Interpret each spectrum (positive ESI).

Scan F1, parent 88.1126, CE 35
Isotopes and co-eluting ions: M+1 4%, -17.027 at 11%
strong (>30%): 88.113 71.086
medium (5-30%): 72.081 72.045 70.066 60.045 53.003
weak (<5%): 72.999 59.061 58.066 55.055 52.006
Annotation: Ion C5H14N+, likely [M+H]+ of C5H13N; structure open. Class: Organonitrogen compounds. (p = 0.82). It comes off at 8.0 min.
Ranked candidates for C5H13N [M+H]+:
- Isoamylamine, CC(C)CCN (0.12)
- 2-Amino-3-methylbutane, CC(C)C(C)N (0.05)
- other (0.83)
Peak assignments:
- m/z 58.066 C3H8N+ (C2H6 lost)
- m/z 71.086 C5H11+ (NH3 lost)
- m/z 72.081 C4H10N+ (CH4 lost)
- m/z 88.113 C5H14N+ precursor

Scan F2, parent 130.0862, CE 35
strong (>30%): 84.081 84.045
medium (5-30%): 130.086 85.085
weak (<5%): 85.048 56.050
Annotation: Tentatively Pipecolic acid, O=C(O)C1CCCCN1 (C6H11NO2, [M+H]+). Class: Carboxylic acids and derivatives. (p = 0.70) The spectrum may be mixed. It comes off at 5.9 min.
Ranked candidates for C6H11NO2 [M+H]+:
- Pipecolic acid, O=C(O)C1CCCCN1 (0.70)
- other (0.30)
Peak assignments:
- m/z 84.045 C4H6NO+ (C2H6O lost)
- m/z 84.081 C5H10N+ (CH2O2 lost)
- m/z 130.086 C6H12NO2+ precursor

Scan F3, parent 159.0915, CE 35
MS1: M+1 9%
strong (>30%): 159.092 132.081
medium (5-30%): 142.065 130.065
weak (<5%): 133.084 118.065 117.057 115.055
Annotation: Ion C10H11N2+, likely [M+H]+ of C10H10N2; structure open. (p = 0.81). It comes off at 5.9 min.
Ranked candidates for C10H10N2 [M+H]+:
- 1,2,3,4-tetrahydropyrrolo[2,3-b]indole, c1ccc2c3c([nH]c2c1)NCC3 (0.15)
- other (0.85)
Peak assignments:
- m/z 115.055 C9H7+ (CH4N2 lost)
- m/z 130.065 C9H8N+ (CH3N lost)
- m/z 132.081 C9H10N+ (HCN lost)
- m/z 142.065 C10H8N+ (NH3 lost)
- m/z 159.092 C10H11N2+ precursor

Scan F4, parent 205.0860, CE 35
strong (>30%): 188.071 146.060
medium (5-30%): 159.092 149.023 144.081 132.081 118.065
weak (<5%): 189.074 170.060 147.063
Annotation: No annotation. The spectrum may be mixed. It comes off at 5.9 min.

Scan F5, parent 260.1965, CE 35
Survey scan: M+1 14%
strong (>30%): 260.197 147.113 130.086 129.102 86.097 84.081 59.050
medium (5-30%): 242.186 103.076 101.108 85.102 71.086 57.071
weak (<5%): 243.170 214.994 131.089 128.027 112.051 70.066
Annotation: Ion C12H26N3O3+, likely [M+H]+ of C12H25N3O3; structure open. Class: Carboxylic acids and derivatives. (p = 0.98). It comes off at 6.5 min.
Ranked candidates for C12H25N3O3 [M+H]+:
- isoleucyl-lysine, CCC(C)C(N)C(=O)NC(CCCCN)C(=O)O (0.20)
- leucyllysine, CC(C)CC(N)C(=O)NC(CCCCN)C(=O)O (0.12)
- other (0.68)
Peak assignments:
- m/z 57.071 C4H9+
- m/z 59.050 C3H7O+
- m/z 71.086 C5H11+
- m/z 84.081 C5H10N+
- m/z 85.102 C6H13+
- m/z 86.097 C5H12N+
- m/z 101.108 C5H13N2+
- m/z 103.076 C5H11O2+
- m/z 129.102 C6H13N2O+
- m/z 130.086 C6H12NO2+
- m/z 147.113 C6H15N2O2+
- m/z 260.197 C12H26N3O3+ precursor

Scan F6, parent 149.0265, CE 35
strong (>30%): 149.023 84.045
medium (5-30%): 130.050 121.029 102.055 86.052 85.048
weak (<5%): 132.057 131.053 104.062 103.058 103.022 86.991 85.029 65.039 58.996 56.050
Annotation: Ion formula C5H9O3S+; adduct and structure open. This ion alone may not settle the call. Much of the strong signal is not assigned to this ion. The spectrum may be mixed. It comes off at 6.6 min.

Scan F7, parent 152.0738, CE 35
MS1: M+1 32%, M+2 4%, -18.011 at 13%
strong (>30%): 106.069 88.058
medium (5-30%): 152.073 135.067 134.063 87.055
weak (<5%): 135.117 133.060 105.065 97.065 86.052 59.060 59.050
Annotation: Mass differences fit H2O to 134.063, CH2O2 to 106.069, CH2O2 + H2O to 88.058. It comes off at 6.1 min.

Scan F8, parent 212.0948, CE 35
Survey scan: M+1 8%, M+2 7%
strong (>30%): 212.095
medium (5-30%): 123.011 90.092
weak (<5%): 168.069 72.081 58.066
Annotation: Ion formula C7H18NO4S+; adduct and structure open. Class: Organic sulfonic acids and derivatives. (p = 1.00). It comes off at 6.4 min.
Ranked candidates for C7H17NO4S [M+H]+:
- C[N+](C)(CCO)CCCS(=O)(=O)[O-] (0.30)
- other (0.70)
Peak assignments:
- m/z 58.066 C3H8N+
- m/z 72.081 C4H10N+
- m/z 90.092 C4H12NO+
- m/z 123.011 C3H7O3S+ (C4H11NO lost)
- m/z 168.069 C5H14NO3S+ (C2H4O lost)
- m/z 212.095 C7H18NO4S+ precursor

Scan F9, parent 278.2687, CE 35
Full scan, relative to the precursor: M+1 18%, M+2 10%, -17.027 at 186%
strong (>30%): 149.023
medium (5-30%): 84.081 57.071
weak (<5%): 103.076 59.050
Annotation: Ion formula C15H36NO3+; adduct and structure open. This ion alone may not settle the call. It comes off at 8.0 min.

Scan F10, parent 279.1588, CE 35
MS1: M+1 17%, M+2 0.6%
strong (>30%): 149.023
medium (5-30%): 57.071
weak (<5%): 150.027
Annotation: Tentatively Dibutyl phthalate, CCCCOC(=O)c1ccccc1C(=O)OCCCC or a related isomer (C16H22O4, [M+H]+). Class: Benzene and substituted derivatives. (p = 0.55). It comes off at 8.3 min.
Ranked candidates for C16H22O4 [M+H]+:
- Dibutyl phthalate, CCCCOC(=O)c1ccccc1C(=O)OCCCC (0.55)
- Diisobutyl phthalate, CC(C)COC(=O)c1ccccc1C(=O)OCC(C)C (0.11)
- other (0.34)
Peak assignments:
- m/z 57.071 C4H9+
- m/z 149.023 C8H5O3+

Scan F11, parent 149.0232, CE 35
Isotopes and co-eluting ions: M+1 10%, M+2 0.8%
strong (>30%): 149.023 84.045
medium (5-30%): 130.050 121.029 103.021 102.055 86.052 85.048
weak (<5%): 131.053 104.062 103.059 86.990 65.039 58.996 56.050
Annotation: Best ion formula, uncertain: C8H5O3+. Possibly formed in the source. Much of the strong signal is not assigned to this ion. It comes off at 6.8 min.

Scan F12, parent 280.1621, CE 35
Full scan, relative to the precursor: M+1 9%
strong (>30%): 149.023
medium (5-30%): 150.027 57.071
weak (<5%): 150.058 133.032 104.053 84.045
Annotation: Likely Dibutyl phthalate, CCCCOC(=O)c1ccccc1C(=O)OCCCC or a close isomer (C16H22O4, [M+H]+). Class: Benzene and substituted derivatives. What was isolated is the M+1 isotope of that ion. (p = 0.74). It comes off at 6.5 min.

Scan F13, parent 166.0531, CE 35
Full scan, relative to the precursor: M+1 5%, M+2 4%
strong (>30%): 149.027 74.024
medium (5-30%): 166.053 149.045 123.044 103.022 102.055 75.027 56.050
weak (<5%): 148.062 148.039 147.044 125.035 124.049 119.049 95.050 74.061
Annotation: [M+H]+ of C5H11NO3S, probably Methionine sulfoxide, C[S+]([O-])CCC(N)C(=O)O. Class: Carboxylic acids and derivatives. (p = 0.83). It comes off at 6.9 min.
Ranked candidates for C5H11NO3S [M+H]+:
- Methionine sulfoxide, C[S+]([O-])CCC(N)C(=O)O (0.83)
- other (0.17)
Peak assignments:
- m/z 56.050 C3H6N+
- m/z 74.024 C2H4NO2+ (C3H8OS lost)
- m/z 74.061 C3H8NO+ (C2H4O2S lost)
- m/z 102.055 C4H8NO2+ (*CCC(N)C(=O)O)
- m/z 103.022 C4H7OS+ (CH5NO2 lost)
- m/z 149.027 C5H9O3S+ (NH3 lost)
- m/z 166.053 C5H12NO3S+ precursor

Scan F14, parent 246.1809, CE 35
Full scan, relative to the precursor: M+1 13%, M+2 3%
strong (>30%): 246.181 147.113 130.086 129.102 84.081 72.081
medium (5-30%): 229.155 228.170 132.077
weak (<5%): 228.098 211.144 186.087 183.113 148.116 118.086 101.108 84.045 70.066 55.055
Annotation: Tentatively Valyllysine, CC(C)C(N)C(=O)NC(CCCCN)C(=O)O or a related isomer (C11H23N3O3, [M+H]+). Class: Carboxylic acids and derivatives. (p = 0.62). It comes off at 7.7 min.
Ranked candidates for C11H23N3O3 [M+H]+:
- Valyllysine, CC(C)C(N)C(=O)NC(CCCCN)C(=O)O (0.62)
- other (0.38)
Peak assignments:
- m/z 72.081 C4H10N+
- m/z 84.081 C5H10N+
- m/z 101.108 C5H13N2+
- m/z 129.102 C6H13N2O+
- m/z 130.086 C6H12NO2+
- m/z 132.077 C4H10N3O2+
- m/z 147.113 C6H15N2O2+ (C5H9NO lost)
- m/z 229.155 C11H21N2O3+ (NH3 lost)
- m/z 246.181 C11H24N3O3+ precursor

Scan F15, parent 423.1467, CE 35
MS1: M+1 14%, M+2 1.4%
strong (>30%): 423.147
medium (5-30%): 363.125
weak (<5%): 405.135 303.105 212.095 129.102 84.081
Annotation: Ion formula C15H28NaO12+; adduct and structure open. This ion alone may not settle the call. It comes off at 7.5 min.

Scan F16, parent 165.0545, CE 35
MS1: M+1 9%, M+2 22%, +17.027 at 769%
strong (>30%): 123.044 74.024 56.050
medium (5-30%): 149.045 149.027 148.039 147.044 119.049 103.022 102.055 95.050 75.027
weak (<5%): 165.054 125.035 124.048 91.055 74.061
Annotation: Ion formula C9H9O3+; adduct and structure open. Much of the strong signal is not assigned to this ion. It comes off at 7.0 min.

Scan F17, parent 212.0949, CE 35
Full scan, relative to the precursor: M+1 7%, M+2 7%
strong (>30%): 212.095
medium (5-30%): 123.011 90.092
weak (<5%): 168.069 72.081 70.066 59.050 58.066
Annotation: Ion formula C7H18NO4S+; adduct and structure open. Class: Organic sulfonic acids and derivatives. (p = 1.00). It comes off at 5.9 min.
Ranked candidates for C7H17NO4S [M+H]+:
- C[N+](C)(CCO)CCCS(=O)(=O)[O-] (0.30)
- other (0.70)
Peak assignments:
- m/z 58.066 C3H8N+
- m/z 59.050 C3H7O+
- m/z 70.066 C4H8N+
- m/z 72.081 C4H10N+
- m/z 90.092 C4H12NO+
- m/z 123.011 C3H7O3S+ (C4H11NO lost)
- m/z 168.069 C5H14NO3S+ (C2H4O lost)
- m/z 212.095 C7H18NO4S+ precursor

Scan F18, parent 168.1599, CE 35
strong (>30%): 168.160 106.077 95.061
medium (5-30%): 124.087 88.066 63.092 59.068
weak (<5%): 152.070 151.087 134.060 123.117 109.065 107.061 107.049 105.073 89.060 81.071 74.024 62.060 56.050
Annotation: Unassigned. It comes off at 7.5 min.

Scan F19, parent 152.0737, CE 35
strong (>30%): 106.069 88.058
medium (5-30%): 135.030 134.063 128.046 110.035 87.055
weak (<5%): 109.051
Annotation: Mass differences fit CH2O2 to 106.069, CH2O2 + H2O to 88.058. The spectrum may be mixed. It comes off at 6.8 min.

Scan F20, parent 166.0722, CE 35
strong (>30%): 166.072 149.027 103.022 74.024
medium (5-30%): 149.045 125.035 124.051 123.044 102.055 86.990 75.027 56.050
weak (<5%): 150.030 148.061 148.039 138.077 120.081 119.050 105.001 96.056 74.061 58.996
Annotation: Best ion formula, uncertain: C6H8N5O+. This spectrum alone may not be enough to confirm it. Much of the strong signal is not assigned to this ion. The spectrum may be mixed. It comes off at 6.9 min.

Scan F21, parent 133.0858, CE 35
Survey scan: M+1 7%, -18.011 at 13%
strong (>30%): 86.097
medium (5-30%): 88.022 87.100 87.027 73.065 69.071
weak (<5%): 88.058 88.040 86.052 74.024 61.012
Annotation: Mass differences fit C2H4O2 to 73.065. Fragments with one fitting formula: 73.065 C4H9O+. It comes off at 5.8 min.

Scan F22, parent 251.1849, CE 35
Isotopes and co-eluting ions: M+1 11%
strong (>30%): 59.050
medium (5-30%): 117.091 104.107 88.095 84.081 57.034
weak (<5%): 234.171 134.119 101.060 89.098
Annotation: Fragments with one fitting formula: 117.091 C6H13O2+, 104.107 C5H14NO+, 84.081 C5H10N+. It comes off at 8.2 min.

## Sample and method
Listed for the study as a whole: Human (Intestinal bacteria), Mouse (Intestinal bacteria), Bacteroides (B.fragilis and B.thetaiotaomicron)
Instrument: Thermo Q-Exactive HF
Time: 24 h
Material: microbial cells
Method: HILIC-HRMS
Treatment: 13C-labelled inulin tracer
Run details: sample source: Human feces
Study: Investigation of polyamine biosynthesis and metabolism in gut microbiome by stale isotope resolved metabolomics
